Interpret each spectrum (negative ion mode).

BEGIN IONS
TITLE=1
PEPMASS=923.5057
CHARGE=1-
144.986 6
152.995 66 C3H6O5P-
158.974 7
368.055 6
433.236 92 C21H38O7P-
448.863 6
507.723 6
851.370 8
872.651 6
923.505 100 C45H81O15P2- precursor
END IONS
[M-H]- of C45H82O15P2: DLCL 36:4, CCCCCC=CC=CCCCCCCCCC(=O)OCC(O)COP(=O)(O)OCC(O)COP(=O)(O)OCC(O)COC(=O)CCCCCCCCC=CC=CCCCCC, or an isomer much like it. Likely class: Glycerophospholipids. This scan alone may not settle the call. It comes off at 7.8 min. CE 21.5.
Possible structures for C45H82O15P2 [M-H]- (probability): DLCL 36:4, CCCCCC=CC=CCCCCCCCCC(=O)OCC(O)COP(=O)(O)OCC(O)COP(=O)(O)OCC(O)COC(=O)CCCCCCCCC=CC=CCCCCC (38%); something else (62%)

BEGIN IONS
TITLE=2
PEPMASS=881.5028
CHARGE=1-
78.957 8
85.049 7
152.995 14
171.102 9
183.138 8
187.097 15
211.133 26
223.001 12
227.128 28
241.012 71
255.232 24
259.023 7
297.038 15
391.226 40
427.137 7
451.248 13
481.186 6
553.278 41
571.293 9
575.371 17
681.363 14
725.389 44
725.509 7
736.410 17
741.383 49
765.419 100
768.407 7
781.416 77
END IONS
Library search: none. No formula scored well. It comes off at 9.6 min. CE 21.5.

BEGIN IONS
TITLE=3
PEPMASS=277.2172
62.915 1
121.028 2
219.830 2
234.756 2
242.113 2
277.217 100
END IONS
Best ion formula, uncertain: C18H29O2-. This ion alone may not settle the call. It comes off at 3.7 min. CE 21.5.

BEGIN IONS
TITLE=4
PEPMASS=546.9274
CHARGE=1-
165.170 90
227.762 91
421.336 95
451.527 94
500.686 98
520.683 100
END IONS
Reads as inorganic or metal-containing ion. It comes off at 4.3 min. CE 21.5.

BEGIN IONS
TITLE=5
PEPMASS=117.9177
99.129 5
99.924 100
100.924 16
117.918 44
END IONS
Reads as inorganic or metal-containing ion. The spectrum may be mixed. It comes off at 9.5 min. CE 21.5.

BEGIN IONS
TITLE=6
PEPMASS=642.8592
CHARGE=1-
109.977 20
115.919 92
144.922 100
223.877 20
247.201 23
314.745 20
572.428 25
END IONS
Reads as inorganic or metal-containing ion. It comes off at 4.3 min. CE 21.5.

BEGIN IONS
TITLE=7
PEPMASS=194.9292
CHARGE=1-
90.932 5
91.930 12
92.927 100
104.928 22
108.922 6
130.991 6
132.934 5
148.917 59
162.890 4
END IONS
Reads as inorganic or metal-containing ion. The spectrum may be mixed. It comes off at 6.9 min. CE 21.5.

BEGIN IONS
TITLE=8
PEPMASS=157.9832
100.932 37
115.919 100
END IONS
Reads as inorganic or metal-containing ion. It comes off at 6.1 min. CE 21.5.

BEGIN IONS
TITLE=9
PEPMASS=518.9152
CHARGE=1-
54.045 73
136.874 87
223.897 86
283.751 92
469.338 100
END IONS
Reads as inorganic or metal-containing ion. It comes off at 3.7 min. CE 21.5.

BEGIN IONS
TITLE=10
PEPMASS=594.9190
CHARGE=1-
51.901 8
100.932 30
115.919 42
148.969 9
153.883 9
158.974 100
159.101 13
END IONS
Reads as inorganic or metal-containing ion. It comes off at 3.6 min. CE 21.5.

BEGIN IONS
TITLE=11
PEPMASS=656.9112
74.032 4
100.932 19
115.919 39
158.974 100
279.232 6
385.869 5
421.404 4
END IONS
Reads as inorganic or metal-containing ion. It comes off at 4.3 min. CE 21.5.

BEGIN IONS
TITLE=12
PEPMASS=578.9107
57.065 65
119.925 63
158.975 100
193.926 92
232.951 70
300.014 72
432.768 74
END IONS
Reads as inorganic or metal-containing ion. It comes off at 4.7 min. CE 21.5.

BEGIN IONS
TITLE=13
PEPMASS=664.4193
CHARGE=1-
125.096 17
201.112 100 C10H17O4-
255.232 45 C16H31O2-
480.310 10 C23H47NO7P-
605.346 15 C30H54O10P- (loss of C3H9N)
664.418 60 C33H63NO10P- precursor
END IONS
Tentatively the lipid PC 25:1;O2 (C33H64NO10P, [M-H]-). It comes off at 3.8 min. CE 21.5.

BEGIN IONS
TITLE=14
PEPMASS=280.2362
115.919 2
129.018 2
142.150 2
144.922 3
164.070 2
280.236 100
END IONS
Best ion formula, uncertain: C18H31O2-. What was isolated is the M+1 isotope of that ion. It comes off at 4.9 min. CE 21.5.

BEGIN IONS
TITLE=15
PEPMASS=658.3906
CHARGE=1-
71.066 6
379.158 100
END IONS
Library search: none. Formula candidates: C44H52NO4- (score 0.74, explains 57%). If right, neutral C44H53NO4, [M-H]-. It comes off at 4.9 min. CE 21.5.

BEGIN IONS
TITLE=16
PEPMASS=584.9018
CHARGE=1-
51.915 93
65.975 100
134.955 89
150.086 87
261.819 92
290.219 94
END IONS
Reads as inorganic or metal-containing ion. It comes off at 4.9 min. CE 21.5.

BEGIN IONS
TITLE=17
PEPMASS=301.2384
55.385 9
57.673 9
70.661 58
144.391 9
148.267 10
199.851 16
255.232 100 C16H31O2- (loss of CH2O2)
278.883 9
END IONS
Composition C17H33O4-; not identified further. It comes off at 5.9 min. CE 21.5.

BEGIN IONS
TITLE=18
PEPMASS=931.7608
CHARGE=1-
355.322 100 C22H43O3-
END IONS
Best ion formula, uncertain: C57H103O9-. It comes off at 9.7 min. CE 21.5.

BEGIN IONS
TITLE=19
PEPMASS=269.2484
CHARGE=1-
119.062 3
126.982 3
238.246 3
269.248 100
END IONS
Best ion formula, uncertain: C17H33O2-. It comes off at 7.0 min. CE 21.5.

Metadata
Sample origin: Solanum lycopersicum
Acquired on: Thermo Q Exactive Plus Orbitrap
Run details: material: roots; method: C30 reversed phase, negative mode; treatment: hypoxia (48 h waterlogging); extract: isopropanol/chloroform/methanol lipid extraction; strain: Moneymaker; chromatography: Reversed phase; Thermo Accucore C30 (150 x 2.1mm,2.6um)
Title: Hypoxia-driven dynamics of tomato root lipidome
